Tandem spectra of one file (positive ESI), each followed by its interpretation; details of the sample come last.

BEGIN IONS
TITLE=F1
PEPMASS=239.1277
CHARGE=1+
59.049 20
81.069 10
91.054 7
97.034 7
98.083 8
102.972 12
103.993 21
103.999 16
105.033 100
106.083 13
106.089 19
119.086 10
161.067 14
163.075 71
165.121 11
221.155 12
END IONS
Ion C13H19O4+, likely [M+H]+ of C13H18O4; structure open. Likely class: Benzene and substituted derivatives. Observed at 532 s.
Ranked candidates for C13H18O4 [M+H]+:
  1-(2-hydroxypropoxy)propan-2-yl benzoate, CC(O)COCC(C)OC(=O)c1ccccc1 0.12
  2-(2-hydroxypropoxy)propyl benzoate, CC(O)COC(C)COC(=O)c1ccccc1 0.05
  1-(1-hydroxypropan-2-yloxy)propan-2-yl benzoate, CC(CO)OCC(C)OC(=O)c1ccccc1 0.05
  2-(1-hydroxypropan-2-yloxy)propyl benzoate, CC(CO)OC(C)COC(=O)c1ccccc1 0.03
  other 0.75
Peak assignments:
  59.049 = C3H7O+
  81.069 = C6H9+
  91.054 = C7H7+
  105.033 = C7H5O+
  119.086 = C9H11+
  163.075 = C10H11O2+ loss of C3H8O2

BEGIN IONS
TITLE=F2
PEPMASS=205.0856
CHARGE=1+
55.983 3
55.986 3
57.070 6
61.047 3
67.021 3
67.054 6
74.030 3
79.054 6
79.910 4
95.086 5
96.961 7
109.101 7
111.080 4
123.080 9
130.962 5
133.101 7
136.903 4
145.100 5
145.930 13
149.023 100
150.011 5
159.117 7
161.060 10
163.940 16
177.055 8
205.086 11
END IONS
Ion formula probably C12H13O3+. Observed at 529 s.
Peak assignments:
  57.070 = C4H9+
  67.054 = C5H7+
  79.054 = C6H7+
  123.080 = C8H11O+ loss of C4H2O2
  133.101 = C10H13+ loss of C2O3
  149.023 = C8H5O3+ loss of C4H8
  161.060 = C10H9O2+ loss of C2H4O
  177.055 = C10H9O3+ loss of C2H4
  205.086 = precursor

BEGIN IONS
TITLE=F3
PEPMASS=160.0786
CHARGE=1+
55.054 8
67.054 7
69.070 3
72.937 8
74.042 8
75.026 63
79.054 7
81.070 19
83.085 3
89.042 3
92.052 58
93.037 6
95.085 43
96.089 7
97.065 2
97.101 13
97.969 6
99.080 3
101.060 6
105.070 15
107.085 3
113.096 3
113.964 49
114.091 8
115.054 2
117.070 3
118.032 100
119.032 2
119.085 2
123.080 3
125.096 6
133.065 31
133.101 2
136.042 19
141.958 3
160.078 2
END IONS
Precursor loses C3H6 to 118.032. Fragments with one fitting formula: 114.091 C6H12NO+, 97.101 C7H13+, 95.085 C7H11+, 81.070 C6H9+, 67.054 C5H7+, 55.054 C4H7+. Tentative formulas, best first: C7H14NOS+, score 0.43. Observed at 530 s.

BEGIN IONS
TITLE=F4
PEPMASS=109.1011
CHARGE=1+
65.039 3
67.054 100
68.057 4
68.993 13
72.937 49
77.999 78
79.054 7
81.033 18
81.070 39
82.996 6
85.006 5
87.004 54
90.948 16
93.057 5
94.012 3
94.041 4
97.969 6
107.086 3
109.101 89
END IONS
Ion formula probably C8H13+. Observed at 534 s.

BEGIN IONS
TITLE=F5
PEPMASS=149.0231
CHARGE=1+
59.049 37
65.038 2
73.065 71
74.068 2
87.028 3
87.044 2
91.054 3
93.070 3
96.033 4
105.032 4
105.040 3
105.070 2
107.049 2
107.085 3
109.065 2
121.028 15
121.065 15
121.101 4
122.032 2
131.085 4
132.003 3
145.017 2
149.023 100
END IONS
Ion formula probably C8H5O3+. Observed at 530 s.

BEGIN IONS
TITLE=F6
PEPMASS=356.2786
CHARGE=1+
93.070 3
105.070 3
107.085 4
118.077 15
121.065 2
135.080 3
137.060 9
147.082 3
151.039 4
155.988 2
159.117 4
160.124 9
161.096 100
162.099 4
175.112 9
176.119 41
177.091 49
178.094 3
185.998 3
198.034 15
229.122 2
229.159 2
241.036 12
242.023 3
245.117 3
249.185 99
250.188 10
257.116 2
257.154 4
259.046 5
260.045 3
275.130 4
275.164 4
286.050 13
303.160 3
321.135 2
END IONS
Tentatively 1,4-bis(2-tert-butylperoxypropan-2-yl)benzene, CC(C)(C)OOC(C)(C)c1ccc(C(C)(C)OOC(C)(C)C)cc1 (C20H34O4, [M+NH4]+). Observed at 535 s.
Ranked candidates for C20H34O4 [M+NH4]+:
  1,4-bis(2-tert-butylperoxypropan-2-yl)benzene, CC(C)(C)OOC(C)(C)c1ccc(C(C)(C)OOC(C)(C)C)cc1 0.54
  other 0.46
Peak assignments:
  118.077 = C9H10+•
  137.060 = C8H9O2+
  161.096 = C11H13O+
  175.112 = C12H15O+
  176.119 = C12H16O+•
  177.091 = C11H13O2+

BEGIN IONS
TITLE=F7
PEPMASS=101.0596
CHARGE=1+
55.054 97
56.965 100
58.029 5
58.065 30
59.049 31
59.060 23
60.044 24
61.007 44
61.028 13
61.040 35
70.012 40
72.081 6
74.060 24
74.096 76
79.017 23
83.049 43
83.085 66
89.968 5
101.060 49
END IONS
Ion C5H9O2+, likely [M+H]+ of C5H8O2; structure open. Some main peaks are unassigned, so the spectrum may be mixed. Observed at 534 s.

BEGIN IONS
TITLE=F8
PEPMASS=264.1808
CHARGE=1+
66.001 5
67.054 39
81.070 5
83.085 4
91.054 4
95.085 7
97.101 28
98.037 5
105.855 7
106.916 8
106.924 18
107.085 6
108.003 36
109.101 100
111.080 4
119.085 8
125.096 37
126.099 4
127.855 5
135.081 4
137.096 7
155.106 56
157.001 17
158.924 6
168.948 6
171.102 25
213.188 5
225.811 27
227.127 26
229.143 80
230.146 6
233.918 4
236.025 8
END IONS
Precursor loses H2O + NH3 to 229.143. Fragments with one fitting formula: 97.101 C7H13+. Tentative formulas, best first: C12H26NO5+, score 0.21. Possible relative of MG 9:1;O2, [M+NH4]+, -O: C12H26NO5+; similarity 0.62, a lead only. Observed at 532 s.

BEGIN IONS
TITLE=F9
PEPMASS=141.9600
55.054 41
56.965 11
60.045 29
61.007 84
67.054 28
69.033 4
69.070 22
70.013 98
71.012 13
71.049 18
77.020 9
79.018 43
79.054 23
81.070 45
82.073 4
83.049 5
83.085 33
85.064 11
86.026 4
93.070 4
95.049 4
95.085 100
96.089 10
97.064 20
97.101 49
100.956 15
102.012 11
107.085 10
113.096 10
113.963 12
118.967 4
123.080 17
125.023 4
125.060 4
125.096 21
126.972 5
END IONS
No confident match or formula. Observed at 530 s.

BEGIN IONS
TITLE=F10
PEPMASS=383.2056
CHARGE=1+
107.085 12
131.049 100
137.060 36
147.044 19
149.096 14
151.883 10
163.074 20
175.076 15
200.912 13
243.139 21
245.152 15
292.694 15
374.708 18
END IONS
Ion formula probably C20H31O7+. Observed at 529 s.
Peak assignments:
  107.085 = C8H11+
  131.049 = C9H7O+
  137.060 = C8H9O2+
  147.044 = C9H7O2+
  149.096 = C10H13O+
  163.074 = C10H11O2+
  175.076 = C11H11O2+

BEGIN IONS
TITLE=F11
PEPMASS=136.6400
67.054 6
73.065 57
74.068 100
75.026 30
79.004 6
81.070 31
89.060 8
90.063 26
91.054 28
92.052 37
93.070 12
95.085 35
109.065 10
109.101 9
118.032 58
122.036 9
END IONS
Not annotated. Observed at 529 s.

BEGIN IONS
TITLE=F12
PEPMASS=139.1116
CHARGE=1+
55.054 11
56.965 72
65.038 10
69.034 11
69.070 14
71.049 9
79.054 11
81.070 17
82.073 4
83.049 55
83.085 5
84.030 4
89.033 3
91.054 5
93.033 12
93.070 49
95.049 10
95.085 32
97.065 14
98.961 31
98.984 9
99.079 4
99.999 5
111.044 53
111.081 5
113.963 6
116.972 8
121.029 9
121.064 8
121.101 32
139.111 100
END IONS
Ion formula C9H15O+; adduct and structure open. Observed at 532 s.
Peak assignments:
  55.054 = C4H7+ loss of C5H8O
  65.038 = C5H5+ loss of C4H10O
  69.034 = C4H5O+ loss of C5H10
  69.070 = C5H9+ loss of C4H6O
  71.049 = C4H7O+ loss of C5H8
  79.054 = C6H7+ loss of C3H8O
  81.070 = C6H9+ loss of C3H6O
  83.049 = C5H7O+ loss of C4H8
  83.085 = C6H11+ loss of C3H4O
  91.054 = C7H7+ loss of C2H8O
  93.070 = C7H9+ loss of C2H6O
  95.049 = C6H7O+ loss of C3H8
  95.085 = C7H11+ loss of C2H4O
  97.065 = C6H9O+ loss of C3H6
  111.081 = C7H11O+ loss of C2H4
  121.101 = C9H13+ loss of H2O
  139.111 = precursor

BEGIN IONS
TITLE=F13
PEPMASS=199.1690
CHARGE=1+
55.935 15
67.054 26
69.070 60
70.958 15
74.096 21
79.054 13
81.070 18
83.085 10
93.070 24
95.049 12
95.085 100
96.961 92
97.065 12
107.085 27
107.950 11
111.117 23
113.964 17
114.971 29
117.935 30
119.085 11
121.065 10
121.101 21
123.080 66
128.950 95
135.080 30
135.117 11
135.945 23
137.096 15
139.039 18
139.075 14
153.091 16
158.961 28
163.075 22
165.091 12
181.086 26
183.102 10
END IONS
Ion C12H23O2+, likely [M+H]+ of C12H22O2; structure open. Some main peaks are unassigned, so the spectrum may be mixed. Observed at 527 s.

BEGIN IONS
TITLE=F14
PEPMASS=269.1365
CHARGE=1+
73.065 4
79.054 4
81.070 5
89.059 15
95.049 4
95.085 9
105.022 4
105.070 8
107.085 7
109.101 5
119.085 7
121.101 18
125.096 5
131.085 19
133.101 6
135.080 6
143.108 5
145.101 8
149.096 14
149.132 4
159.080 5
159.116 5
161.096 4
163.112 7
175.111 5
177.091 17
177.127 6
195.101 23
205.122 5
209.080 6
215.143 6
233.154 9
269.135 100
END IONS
Fragments with one fitting formula: 163.112 C11H15O+, 159.116 C12H15+, 149.132 C11H17+, 149.096 C10H13O+, 145.101 C11H13+, 135.080 C9H11O+, 133.101 C10H13+, 131.085 C10H11+, 125.096 C8H13O+, 121.101 C9H13+, 119.085 C9H11+, 109.101 C8H13+, 107.085 C8H11+, 105.070 C8H9+, 95.085 C7H11+, 95.049 C6H7O+, 89.059 C4H9O2+, 81.070 C6H9+, 79.054 C6H7+, 73.065 C4H9O+. Possible markers: 89.059 (polyethylene glycol unit). Observed at 539 s.

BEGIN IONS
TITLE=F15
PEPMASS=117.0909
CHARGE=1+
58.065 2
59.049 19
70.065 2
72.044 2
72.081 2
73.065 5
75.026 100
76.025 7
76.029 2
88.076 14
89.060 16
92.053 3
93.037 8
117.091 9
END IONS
Ion formula C6H13O2+; adduct and structure open. May be an in-source fragment. Some main peaks are unassigned, so the spectrum may be mixed. Observed at 538 s.

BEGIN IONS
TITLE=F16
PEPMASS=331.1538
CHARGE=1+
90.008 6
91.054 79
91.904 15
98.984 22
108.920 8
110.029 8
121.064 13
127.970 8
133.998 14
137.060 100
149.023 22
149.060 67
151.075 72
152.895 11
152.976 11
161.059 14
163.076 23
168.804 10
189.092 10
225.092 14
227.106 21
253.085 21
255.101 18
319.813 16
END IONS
Ion C19H23O5+, likely [M+H]+ of C19H22O5; structure open. Observed at 532 s.
Peak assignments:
  91.054 = C7H7+
  121.064 = C8H9O+
  137.060 = C8H9O2+
  149.023 = C8H5O3+
  149.060 = C9H9O2+
  151.075 = C9H11O2+
  161.059 = C10H9O2+
  163.076 = C10H11O2+
  189.092 = C12H13O2+
  225.092 = C15H13O2+
  227.106 = C15H15O2+
  253.085 = C16H13O3+ loss of C3H10O2
  255.101 = C16H15O3+ loss of C3H8O2

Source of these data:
Organisms in the study include: Bacteria, Fungi
Mass spectrometer: Q Exactive Plus
Material: wood shavings extract
Method: reverse phase LC-MS/MS, Q Exactive Plus
Extract: 50% methanol soak
Dataset: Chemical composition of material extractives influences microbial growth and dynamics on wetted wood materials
